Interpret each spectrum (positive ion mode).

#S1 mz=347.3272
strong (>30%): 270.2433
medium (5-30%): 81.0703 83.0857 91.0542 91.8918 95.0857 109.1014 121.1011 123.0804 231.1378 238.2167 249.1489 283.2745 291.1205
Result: Fragments with one fitting formula: 123.0804 C8H11O+, 121.1011 C9H13+, 109.1014 C8H13+, 95.0857 C7H11+, 91.0542 C7H7+, 83.0857 C6H11+, 81.0703 C6H9+. Ranked ion formulas (unconfirmed): C19H43N2O3+ (score 0.16, explains 63%). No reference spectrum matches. RT = 10.0 min

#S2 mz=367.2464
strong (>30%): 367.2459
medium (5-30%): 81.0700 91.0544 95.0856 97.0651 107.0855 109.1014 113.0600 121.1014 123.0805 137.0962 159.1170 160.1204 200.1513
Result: Fragments with one fitting formula: 159.1170 C12H15+, 137.0962 C9H13O+, 123.0805 C8H11O+, 121.1014 C9H13+, 113.0600 C6H9O2+, 109.1014 C8H13+, 107.0855 C8H11+, 97.0651 C6H9O+, 95.0856 C7H11+, 91.0544 C7H7+, 81.0700 C6H9+. Possible markers: 91.0544 (benzyl or tropylium). No formula scored well. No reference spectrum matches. RT = 10.0 min

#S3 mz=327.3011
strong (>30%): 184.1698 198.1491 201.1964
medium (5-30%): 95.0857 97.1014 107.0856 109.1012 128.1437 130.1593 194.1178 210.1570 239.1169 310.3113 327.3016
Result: C19H39N2O2+; most likely C19H38N2O2 as [M+H]+. No structure assigned. RT = 10.0 min.
Possible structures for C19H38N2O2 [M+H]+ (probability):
- CCCCCCCC(=O)NC(C)C(=O)NC(C)CCCC(C)C: 0.13
- N,N,N',N'-tetrabutylpropanediamide, CCCCN(CCCC)C(=O)CC(=O)N(CCCC)CCCC: 0.12
- N,N'-1,3-Propanediylbis(2-propylpentanamide), CCCC(CCC)C(=O)NCCCNC(=O)C(CCC)CCC: 0.08
- something else: 0.67
Peak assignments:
- 95.0857 C7H11+
- 97.1014 C7H13+
- 107.0856 C8H11+
- 109.1012 C8H13+
- 128.1437 C8H18N+
- 130.1593 C8H20N+
- 184.1698 C11H22NO+
- 198.1491 C11H20NO2+
- 201.1964 C11H25N2O+
- 327.3016 C19H39N2O2+ (precursor)

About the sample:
Source given for the study: Ocean Environmental Samples
Acquired on: Q Exactive
Method: Q Exactive LC-MS
Project: 220420 PlumesBlooms EnvMetabOrbi
